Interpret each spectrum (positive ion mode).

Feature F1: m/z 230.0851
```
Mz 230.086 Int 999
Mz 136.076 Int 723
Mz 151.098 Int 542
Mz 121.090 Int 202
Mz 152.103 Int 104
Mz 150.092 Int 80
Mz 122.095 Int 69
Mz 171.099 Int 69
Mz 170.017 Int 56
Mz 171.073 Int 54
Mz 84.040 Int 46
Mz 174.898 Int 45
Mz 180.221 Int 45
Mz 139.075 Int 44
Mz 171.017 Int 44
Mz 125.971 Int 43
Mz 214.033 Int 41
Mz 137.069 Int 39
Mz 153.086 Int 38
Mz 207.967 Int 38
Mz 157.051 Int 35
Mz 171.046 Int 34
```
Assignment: Likely formula C10H15NO3S ([M+H]+, ion C10H16NO3S+). Retention time: 143 s.

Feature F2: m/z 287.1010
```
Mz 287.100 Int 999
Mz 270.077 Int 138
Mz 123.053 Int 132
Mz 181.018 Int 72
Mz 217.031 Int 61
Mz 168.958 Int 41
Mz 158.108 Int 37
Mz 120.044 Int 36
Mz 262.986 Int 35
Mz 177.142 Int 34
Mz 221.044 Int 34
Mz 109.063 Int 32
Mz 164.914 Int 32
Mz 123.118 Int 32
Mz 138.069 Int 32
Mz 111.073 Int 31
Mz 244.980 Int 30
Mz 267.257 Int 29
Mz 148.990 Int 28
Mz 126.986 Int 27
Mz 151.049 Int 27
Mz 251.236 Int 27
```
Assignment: Ion formula probably C13H16N2NaO4+. This scan alone may not settle the call. Retention time: 146 s.

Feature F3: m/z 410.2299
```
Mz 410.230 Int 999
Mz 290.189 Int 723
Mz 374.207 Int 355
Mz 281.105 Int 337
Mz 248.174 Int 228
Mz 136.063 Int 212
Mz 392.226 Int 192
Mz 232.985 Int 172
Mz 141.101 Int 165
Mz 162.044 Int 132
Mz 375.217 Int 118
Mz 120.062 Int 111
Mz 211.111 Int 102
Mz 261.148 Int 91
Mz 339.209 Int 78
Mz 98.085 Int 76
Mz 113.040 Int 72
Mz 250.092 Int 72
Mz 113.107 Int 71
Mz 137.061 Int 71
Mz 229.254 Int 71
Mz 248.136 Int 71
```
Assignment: No formula scored well. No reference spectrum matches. Retention time: 144 s.

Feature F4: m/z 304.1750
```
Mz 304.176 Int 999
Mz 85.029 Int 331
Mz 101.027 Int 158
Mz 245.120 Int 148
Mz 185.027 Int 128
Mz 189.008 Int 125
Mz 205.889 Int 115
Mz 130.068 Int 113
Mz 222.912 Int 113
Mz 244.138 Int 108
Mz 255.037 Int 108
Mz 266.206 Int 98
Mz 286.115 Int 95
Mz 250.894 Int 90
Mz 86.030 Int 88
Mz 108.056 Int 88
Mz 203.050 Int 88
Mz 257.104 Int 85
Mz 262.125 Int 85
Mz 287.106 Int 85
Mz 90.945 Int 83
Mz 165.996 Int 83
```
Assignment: Fragments with one fitting formula: 108.056 C5H6N3+. No formula scored well. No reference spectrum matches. Retention time: 137 s.

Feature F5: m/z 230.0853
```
Mz 230.085 Int 999 "C10H16NO3S+ precursor"
Mz 151.100 Int 529 "C9H13NO+•"
Mz 136.076 Int 326 "C8H10NO+ (C2H6O2S lost)"
Mz 150.091 Int 63 "C9H12NO+ (CH4O2S lost)"
Mz 152.105 Int 53
Mz 121.094 Int 30
Mz 166.088 Int 26
Mz 166.132 Int 24
Mz 169.088 Int 24
Mz 137.081 Int 20
Mz 125.062 Int 17
Mz 150.978 Int 17
Mz 173.073 Int 17
Mz 111.082 Int 16
Mz 171.100 Int 16
Mz 205.075 Int 16
Mz 222.254 Int 14
Mz 112.050 Int 14
Mz 91.057 Int 13
Mz 107.075 Int 13
Mz 143.988 Int 13
Mz 144.961 Int 12
```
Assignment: Likely formula C10H15NO3S ([M+H]+, ion C10H16NO3S+). This scan alone may not settle the call. (p = 0.75). Retention time: 145 s.

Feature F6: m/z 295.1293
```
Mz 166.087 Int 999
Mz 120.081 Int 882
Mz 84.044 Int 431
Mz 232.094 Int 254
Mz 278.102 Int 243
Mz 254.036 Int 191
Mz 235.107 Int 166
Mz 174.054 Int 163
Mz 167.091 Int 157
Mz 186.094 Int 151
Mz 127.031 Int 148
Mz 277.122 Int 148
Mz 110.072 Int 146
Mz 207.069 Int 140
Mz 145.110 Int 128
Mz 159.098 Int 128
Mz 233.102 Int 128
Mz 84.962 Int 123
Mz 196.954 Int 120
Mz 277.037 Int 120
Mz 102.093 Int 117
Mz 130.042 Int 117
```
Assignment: Tentatively Glutamylphenylalanine, NC(CCC(=O)NC(Cc1ccccc1)C(=O)O)C(=O)O (C14H18N2O5, [M+H]+). Retention time: 137 s.

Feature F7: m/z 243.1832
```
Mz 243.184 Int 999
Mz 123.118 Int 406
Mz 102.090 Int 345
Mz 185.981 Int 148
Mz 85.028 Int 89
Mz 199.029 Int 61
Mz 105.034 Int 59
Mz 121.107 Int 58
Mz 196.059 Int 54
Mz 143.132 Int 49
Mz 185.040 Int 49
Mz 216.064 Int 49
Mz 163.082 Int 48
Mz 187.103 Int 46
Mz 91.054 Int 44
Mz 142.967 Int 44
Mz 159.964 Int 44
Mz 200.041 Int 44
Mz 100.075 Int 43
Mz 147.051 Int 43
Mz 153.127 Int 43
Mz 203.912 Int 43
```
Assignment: Fragments with one fitting formula: 91.054 C7H7+. No formula scored well. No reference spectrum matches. Retention time: 139 s.

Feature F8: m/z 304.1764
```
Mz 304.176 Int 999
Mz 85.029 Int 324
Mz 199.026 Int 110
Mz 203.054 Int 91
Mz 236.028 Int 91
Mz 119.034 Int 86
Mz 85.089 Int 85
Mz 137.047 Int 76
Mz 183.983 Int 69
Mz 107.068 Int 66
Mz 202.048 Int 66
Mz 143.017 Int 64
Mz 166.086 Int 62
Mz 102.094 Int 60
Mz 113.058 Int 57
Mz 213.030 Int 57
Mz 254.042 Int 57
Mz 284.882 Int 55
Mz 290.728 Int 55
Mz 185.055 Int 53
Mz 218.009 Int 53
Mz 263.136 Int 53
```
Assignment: Fragments with one fitting formula: 119.034 C4H7O4+, 85.029 C4H5O2+. No formula scored well. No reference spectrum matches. Retention time: 138 s.

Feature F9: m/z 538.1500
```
Mz 198.060 Int 999
Mz 136.077 Int 464
Mz 507.506 Int 426
Mz 195.022 Int 420 "C8H7N2O2S+"
Mz 165.070 Int 386
Mz 168.103 Int 355 "C9H14NO2+"
Mz 199.060 Int 314 "C9H11O5+"
Mz 349.049 Int 290 "C15H13N2O6S+"
Mz 151.102 Int 274
Mz 538.144 Int 265 "C23H28N3O10S+ precursor"
Mz 196.032 Int 249
Mz 498.485 Int 249
Mz 341.105 Int 190 "C16H21O6S+"
Mz 150.091 Int 180 "C9H12NO+"
Mz 494.111 Int 162 "C22H24NO10S+ (CH4N2 lost)"
Mz 452.482 Int 159
Mz 287.109 Int 131 "C8H19N2O9+"
Mz 148.018 Int 128
Mz 244.987 Int 125 "C7H5N2O6S+"
Mz 407.197 Int 125
Mz 247.111 Int 121
Mz 391.164 Int 121 "C20H25NO7+•"
```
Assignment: Ion formula probably C23H28N3O10S+. This scan alone may not settle the call. (p = 0.78). Retention time: 146 s.

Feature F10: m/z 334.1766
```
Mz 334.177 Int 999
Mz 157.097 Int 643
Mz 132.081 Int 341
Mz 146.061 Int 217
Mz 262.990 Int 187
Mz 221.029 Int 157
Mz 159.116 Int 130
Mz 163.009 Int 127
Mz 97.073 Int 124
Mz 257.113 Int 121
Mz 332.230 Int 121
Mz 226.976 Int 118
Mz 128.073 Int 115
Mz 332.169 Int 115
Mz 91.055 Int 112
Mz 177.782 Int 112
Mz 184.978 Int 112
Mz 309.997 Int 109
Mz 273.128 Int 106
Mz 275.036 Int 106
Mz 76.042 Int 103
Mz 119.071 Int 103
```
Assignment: Ion formula probably C17H24N3O4+. Retention time: 148 s.

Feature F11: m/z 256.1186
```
Mz 256.119 Int 999 "C12H18NO5+ precursor"
Mz 210.113 Int 227 "C11H16NO3+ (CH2O2 lost)"
Mz 88.039 Int 221 "C3H6NO2+"
Mz 132.066 Int 218 "C5H10NO3+"
Mz 114.055 Int 212 "C5H8NO2+"
Mz 163.074 Int 100
Mz 86.060 Int 93 "C4H8NO+"
Mz 137.061 Int 70 "C8H9O2+"
Mz 91.057 Int 60
Mz 120.056 Int 54 "C8H8O+•"
Mz 123.118 Int 46
Mz 227.144 Int 44
Mz 115.056 Int 36
Mz 195.089 Int 36 "C10H13NO3+•"
Mz 237.216 Int 36
Mz 238.018 Int 35
Mz 135.084 Int 34
Mz 102.055 Int 33 "C4H8NO2+"
Mz 109.102 Int 32 "C8H13+"
Mz 121.028 Int 32 "C7H5O2+"
Mz 89.043 Int 30
Mz 214.122 Int 30
```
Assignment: Ion formula probably C12H18NO5+. (p = 0.80). Retention time: 148 s.

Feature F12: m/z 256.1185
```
Mz 256.118 Int 999 "C12H18NO5+ precursor"
Mz 132.066 Int 281 "C5H10NO3+"
Mz 88.039 Int 237 "C3H6NO2+"
Mz 114.055 Int 222 "C5H8NO2+"
Mz 210.114 Int 122
Mz 86.061 Int 56 "C4H8NO+"
Mz 137.064 Int 51
Mz 89.061 Int 45 "C4H9O2+"
Mz 183.989 Int 45
Mz 202.110 Int 44
Mz 139.113 Int 43 "C9H15O+"
Mz 135.047 Int 40
Mz 176.079 Int 39
Mz 238.104 Int 39
Mz 181.092 Int 38
Mz 200.038 Int 36
Mz 96.043 Int 35
Mz 159.077 Int 32
Mz 110.071 Int 31
Mz 215.038 Int 31
Mz 183.021 Int 30
Mz 241.107 Int 30
```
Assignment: Ion formula probably C12H18NO5+. (p = 0.84). Retention time: 149 s.

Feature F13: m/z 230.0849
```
Mz 230.085 Int 999 "C10H16NO3S+ precursor"
Mz 151.100 Int 687 "C9H13NO+•"
Mz 136.077 Int 665 "C8H10NO+ (C2H6O2S lost)"
Mz 121.090 Int 158
Mz 137.083 Int 129 "C8H11NO+•"
Mz 171.097 Int 121
Mz 122.097 Int 100 "C8H12N+"
Mz 200.055 Int 59
Mz 199.052 Int 57
Mz 135.950 Int 53
Mz 137.065 Int 53
Mz 152.106 Int 53
Mz 150.089 Int 51
Mz 145.022 Int 47
Mz 166.087 Int 47 "C9H12NO2+ (CH4OS lost)"
Mz 160.975 Int 43
Mz 95.084 Int 42
Mz 197.113 Int 42
Mz 98.956 Int 41
Mz 125.984 Int 41
Mz 171.929 Int 41
Mz 108.073 Int 38
```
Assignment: Likely formula C10H15NO3S ([M+H]+, ion C10H16NO3S+). (p = 0.80). Retention time: 144 s.

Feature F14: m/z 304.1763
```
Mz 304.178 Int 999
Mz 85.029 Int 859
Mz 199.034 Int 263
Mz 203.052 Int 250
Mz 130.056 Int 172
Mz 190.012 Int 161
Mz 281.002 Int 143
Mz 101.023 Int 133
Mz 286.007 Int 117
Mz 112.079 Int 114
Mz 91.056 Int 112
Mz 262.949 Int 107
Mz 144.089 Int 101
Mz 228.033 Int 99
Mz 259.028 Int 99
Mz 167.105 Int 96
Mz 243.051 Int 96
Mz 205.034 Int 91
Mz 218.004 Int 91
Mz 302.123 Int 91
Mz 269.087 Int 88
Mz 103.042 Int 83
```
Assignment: Fragments with one fitting formula: 101.023 C4H5O3+, 85.029 C4H5O2+. No formula scored well. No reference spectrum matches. Retention time: 146 s.

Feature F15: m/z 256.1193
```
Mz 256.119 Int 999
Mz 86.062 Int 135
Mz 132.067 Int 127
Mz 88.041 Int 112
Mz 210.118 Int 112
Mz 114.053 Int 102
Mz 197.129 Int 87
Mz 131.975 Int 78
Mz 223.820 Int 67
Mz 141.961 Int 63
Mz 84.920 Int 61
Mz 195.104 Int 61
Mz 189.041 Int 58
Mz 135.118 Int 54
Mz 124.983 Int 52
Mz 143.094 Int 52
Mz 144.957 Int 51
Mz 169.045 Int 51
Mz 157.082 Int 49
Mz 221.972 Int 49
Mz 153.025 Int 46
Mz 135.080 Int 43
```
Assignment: Ion formula probably C12H18NO5+. This scan alone may not settle the call. Retention time: 137 s.

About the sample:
Source: Homo sapiens
Instrument: maXis 4G
Preparation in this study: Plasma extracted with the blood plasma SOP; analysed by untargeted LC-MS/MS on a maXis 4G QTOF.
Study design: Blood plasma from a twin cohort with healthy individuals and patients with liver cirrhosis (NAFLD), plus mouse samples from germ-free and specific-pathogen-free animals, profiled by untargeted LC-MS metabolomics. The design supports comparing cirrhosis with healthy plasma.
Clinical group: healthy
Material: blood plasma
Study: Nobel twin study blood plasma
Tags: blood, serum, twins, NAFLD, Cirrhosis
